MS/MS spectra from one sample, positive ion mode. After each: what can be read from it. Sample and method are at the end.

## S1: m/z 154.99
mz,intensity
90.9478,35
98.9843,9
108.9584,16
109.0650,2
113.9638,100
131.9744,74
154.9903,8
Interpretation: Likely inorganic or metal-containing ion. Estimated probability 0.80. tR 10.2 min.

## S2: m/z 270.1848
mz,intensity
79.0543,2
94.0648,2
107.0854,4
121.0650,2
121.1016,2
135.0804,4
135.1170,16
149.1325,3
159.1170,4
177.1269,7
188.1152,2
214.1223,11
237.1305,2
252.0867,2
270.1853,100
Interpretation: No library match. No confident formula. Small ions: 159.1170 C12H15+, 149.1325 C11H17+, 135.1170 C10H15+, 135.0804 C9H11O+, 121.1016 C9H13+, 121.0650 C8H9O+, 107.0854 C8H11+, 94.0648 C6H8N+, 79.0543 C6H7+. tR 10.2 min.

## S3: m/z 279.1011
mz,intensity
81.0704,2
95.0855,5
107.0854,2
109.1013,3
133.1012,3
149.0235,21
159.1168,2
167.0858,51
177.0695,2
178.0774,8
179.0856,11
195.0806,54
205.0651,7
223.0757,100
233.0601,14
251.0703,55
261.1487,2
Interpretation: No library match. No confident formula. tR 10.2 min.

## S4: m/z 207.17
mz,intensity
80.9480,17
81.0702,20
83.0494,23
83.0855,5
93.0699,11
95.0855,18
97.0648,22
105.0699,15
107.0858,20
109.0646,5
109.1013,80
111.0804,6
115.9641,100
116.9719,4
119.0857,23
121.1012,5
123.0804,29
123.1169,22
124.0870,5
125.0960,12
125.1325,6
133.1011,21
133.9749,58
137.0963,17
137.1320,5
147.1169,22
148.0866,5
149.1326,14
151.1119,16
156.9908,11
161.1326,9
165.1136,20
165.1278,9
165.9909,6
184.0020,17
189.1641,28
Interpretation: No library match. No confident formula. Small ions: 125.1325 C9H17+, 83.0855 C6H11+. tR 10.3 min.

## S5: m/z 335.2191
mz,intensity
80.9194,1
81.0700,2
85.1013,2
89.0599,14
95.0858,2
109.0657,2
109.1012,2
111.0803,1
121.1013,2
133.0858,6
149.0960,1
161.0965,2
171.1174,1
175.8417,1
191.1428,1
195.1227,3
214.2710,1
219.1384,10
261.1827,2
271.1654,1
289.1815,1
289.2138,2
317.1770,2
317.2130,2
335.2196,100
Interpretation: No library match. No confident formula. Small ions: 133.0858 C6H13O3+, 121.1013 C9H13+, 111.0803 C7H11O+, 109.1012 C8H13+, 95.0858 C7H11+, 89.0599 C4H9O2+, 85.1013 C6H13+, 81.0700 C6H9+. tR 10.3 min.

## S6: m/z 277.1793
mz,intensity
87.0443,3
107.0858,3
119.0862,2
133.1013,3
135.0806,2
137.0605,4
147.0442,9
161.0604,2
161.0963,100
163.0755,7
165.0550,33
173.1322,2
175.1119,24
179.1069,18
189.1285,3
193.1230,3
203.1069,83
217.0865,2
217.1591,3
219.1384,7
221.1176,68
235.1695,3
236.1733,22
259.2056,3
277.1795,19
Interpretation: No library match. No confident formula. tR 10.4 min.

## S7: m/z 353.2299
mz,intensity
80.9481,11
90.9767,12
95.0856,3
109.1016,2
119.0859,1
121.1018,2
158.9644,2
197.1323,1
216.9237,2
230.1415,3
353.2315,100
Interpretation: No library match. No confident formula. Small ions: 121.1018 C9H13+, 119.0859 C9H11+, 109.1016 C8H13+, 95.0856 C7H11+. tR 10.4 min.

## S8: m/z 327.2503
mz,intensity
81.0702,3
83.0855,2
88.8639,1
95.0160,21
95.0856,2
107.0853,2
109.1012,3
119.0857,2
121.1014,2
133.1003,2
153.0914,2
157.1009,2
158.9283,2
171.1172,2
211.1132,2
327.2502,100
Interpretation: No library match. No confident formula. Small ions: 121.1014 C9H13+, 119.0857 C9H11+, 109.1012 C8H13+, 107.0853 C8H11+, 95.0856 C7H11+, 83.0855 C6H11+, 81.0702 C6H9+. tR 10.4 min.

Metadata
Source given for the study: environmental samples
MS platform: Q Exactive
Study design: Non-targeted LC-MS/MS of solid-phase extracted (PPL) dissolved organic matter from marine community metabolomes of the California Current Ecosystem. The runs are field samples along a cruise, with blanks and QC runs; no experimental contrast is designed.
Material: seawater dissolved organic matter
Latitude and longitude as deposited: 34.85 N, 121.45 W
Method: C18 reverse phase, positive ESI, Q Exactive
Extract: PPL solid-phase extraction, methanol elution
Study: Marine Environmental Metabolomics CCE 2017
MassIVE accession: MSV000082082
